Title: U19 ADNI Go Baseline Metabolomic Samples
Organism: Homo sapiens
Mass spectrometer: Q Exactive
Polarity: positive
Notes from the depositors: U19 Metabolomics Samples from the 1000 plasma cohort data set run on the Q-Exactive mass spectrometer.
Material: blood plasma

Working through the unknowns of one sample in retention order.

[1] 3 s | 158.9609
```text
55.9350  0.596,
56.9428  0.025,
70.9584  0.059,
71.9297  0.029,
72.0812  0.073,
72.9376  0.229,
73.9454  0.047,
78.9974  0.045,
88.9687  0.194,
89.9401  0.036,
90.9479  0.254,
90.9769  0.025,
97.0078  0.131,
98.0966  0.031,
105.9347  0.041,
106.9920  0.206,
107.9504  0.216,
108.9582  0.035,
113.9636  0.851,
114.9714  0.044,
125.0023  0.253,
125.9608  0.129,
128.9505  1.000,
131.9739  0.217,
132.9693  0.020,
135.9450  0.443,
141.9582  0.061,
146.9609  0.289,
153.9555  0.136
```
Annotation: Likely inorganic or metal-containing ion.

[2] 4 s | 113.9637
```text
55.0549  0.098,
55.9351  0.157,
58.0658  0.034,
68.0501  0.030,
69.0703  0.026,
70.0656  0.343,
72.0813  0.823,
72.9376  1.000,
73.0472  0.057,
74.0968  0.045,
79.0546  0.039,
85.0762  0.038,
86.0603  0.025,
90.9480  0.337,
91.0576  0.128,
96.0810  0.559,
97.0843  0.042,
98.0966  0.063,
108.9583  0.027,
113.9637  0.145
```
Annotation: Likely iron adduct ion: FeC2H4NO+. A better scan would help confirm this.

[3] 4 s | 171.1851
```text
72.0449  0.046,
72.0812  0.061 [C4H10N+ (C6H13N lost)],
86.0967  0.029,
89.0712  0.082,
89.9401  0.087,
100.1122  1.000 [C6H14N+ (C4H9N lost)],
101.1156  0.068,
107.9505  0.127,
125.9608  0.095,
128.1432  0.102 [C8H18N+ (C2H5N lost)],
130.9662  0.386,
131.9296  0.027,
142.1460  0.058,
148.9766  0.455,
149.9401  0.039,
149.9609  0.049,
171.1850  0.060 [precursor]
```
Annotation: Likely formula C10H22N2 ([M+H]+, ion C10H23N2+). A better scan would help confirm this.
Ranked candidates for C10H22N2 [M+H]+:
- N,N,N',N'-tetraethylethene-1,2-diamine, CCN(C=CN(CC)CC)CC 0.16
- something else 0.84

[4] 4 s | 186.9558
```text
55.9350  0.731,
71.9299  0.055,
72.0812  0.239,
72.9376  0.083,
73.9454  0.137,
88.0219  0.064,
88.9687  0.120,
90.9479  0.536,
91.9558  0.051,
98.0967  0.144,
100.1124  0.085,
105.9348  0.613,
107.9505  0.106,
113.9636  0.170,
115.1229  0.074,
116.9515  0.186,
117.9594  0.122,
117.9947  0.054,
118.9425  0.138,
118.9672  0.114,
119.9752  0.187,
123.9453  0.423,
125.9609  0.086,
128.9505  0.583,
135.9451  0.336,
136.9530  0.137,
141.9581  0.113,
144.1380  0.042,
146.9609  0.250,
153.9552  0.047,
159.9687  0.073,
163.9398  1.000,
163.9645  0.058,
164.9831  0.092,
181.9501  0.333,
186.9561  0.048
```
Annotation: Likely inorganic or metal-containing ion.

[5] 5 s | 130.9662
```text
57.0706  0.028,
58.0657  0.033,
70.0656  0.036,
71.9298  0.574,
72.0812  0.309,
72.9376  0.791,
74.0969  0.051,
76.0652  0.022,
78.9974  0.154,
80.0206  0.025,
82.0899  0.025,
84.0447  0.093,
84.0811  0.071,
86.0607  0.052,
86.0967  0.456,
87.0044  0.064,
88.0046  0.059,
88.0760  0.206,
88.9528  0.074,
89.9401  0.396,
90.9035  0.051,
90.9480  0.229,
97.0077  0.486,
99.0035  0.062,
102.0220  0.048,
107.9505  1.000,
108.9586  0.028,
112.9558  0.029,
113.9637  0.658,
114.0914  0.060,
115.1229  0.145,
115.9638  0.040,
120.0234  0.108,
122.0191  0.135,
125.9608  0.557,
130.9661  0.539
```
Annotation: Likely iron adduct ion: FeC2H5NO2+.

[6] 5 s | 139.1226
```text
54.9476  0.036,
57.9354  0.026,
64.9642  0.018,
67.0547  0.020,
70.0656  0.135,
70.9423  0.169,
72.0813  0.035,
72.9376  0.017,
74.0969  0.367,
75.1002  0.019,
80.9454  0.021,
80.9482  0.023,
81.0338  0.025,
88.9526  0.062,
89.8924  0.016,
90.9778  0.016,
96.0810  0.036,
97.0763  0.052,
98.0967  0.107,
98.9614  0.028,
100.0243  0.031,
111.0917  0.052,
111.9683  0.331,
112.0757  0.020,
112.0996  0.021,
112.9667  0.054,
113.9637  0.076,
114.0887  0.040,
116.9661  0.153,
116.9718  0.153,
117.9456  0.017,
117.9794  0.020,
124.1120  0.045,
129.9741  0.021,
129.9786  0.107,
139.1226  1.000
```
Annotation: Tentative composition C8H15N2+. This spectrum alone may not be enough to confirm it.

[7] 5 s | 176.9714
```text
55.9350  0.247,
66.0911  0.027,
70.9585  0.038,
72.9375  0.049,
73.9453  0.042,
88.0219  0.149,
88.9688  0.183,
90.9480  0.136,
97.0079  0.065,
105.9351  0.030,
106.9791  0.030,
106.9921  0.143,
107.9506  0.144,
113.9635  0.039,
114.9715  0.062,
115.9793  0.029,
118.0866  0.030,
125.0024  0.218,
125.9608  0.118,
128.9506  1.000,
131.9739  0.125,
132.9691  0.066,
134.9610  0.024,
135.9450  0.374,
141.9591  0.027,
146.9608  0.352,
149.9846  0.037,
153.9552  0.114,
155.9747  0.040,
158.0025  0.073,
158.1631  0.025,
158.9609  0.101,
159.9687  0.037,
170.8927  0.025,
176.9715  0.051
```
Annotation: Likely inorganic or metal-containing ion.

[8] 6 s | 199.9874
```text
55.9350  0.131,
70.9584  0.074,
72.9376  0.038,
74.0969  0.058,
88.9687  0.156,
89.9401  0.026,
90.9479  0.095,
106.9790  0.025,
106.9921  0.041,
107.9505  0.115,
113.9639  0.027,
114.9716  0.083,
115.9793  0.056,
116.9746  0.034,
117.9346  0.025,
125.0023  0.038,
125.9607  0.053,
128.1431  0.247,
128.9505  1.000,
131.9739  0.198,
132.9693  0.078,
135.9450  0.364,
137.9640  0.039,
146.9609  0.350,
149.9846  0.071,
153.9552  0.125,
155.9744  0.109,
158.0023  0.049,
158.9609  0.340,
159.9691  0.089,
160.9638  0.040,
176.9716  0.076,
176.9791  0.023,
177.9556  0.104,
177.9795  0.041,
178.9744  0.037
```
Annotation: Likely inorganic or metal-containing ion.

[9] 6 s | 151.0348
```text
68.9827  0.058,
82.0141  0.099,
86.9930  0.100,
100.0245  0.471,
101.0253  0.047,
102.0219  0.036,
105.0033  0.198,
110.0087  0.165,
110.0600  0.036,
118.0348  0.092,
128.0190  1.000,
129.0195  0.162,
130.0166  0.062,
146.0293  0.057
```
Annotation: Likely magnesium adduct ion: MgC5H7N2O2+.

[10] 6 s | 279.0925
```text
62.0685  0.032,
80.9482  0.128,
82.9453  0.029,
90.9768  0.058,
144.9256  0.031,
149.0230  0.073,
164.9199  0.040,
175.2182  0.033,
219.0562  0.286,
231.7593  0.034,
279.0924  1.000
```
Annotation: The ion is C18H16OP+. A better scan would help confirm this.

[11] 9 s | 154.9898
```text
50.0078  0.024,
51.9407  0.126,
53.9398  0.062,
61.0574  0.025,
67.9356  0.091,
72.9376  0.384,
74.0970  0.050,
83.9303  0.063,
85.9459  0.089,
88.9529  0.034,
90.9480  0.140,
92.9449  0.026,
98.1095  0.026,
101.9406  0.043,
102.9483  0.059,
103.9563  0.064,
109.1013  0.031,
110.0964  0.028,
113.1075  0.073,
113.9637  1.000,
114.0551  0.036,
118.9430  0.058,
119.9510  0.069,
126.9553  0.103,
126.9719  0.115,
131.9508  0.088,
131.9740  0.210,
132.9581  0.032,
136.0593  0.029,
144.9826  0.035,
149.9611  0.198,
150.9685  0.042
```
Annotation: Likely inorganic or metal-containing ion.

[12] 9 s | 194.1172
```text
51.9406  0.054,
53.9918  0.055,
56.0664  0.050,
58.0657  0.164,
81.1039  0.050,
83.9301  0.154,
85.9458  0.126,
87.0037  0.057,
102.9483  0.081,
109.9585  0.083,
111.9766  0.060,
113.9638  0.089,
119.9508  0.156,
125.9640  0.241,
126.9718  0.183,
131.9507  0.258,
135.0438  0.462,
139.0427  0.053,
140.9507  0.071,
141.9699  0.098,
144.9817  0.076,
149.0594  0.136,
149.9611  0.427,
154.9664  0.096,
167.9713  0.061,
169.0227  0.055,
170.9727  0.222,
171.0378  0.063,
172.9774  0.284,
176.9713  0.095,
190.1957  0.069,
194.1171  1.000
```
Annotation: Tentative composition C11H16NO2+. A better scan would help confirm this. Much of the strong signal is not assigned to this ion.

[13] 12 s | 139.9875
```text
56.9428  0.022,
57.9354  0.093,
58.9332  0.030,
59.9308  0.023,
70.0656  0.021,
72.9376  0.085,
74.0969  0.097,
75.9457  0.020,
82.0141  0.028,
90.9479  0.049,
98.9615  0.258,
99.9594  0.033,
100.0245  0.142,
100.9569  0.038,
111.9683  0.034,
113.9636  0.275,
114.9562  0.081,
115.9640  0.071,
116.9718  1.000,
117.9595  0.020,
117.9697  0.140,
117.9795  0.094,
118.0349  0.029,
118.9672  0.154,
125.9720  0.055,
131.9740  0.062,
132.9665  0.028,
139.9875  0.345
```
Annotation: Likely inorganic or metal-containing ion.

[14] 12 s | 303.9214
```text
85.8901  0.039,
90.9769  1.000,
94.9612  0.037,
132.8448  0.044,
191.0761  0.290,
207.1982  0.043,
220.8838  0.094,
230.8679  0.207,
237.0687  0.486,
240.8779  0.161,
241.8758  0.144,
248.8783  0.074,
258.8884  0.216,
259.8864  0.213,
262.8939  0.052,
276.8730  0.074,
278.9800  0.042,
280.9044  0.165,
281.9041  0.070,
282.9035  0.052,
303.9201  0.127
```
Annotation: Likely inorganic or metal-containing ion.

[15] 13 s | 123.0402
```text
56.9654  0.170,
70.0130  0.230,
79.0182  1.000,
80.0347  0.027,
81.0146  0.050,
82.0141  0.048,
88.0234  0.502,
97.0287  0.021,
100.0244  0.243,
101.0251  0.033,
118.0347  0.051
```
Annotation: Likely magnesium adduct ion: MgC4H7N2O+. A better scan would help confirm this.

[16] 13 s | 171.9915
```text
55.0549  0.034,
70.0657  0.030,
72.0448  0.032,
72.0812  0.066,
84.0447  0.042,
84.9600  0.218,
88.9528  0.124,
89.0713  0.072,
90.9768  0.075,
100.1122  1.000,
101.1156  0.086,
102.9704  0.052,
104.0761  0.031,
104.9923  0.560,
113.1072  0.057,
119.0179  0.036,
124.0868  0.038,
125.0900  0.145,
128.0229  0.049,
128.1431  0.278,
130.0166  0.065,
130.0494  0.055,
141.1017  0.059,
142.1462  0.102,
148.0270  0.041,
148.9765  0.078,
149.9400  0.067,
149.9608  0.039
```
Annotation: No confident match or formula.
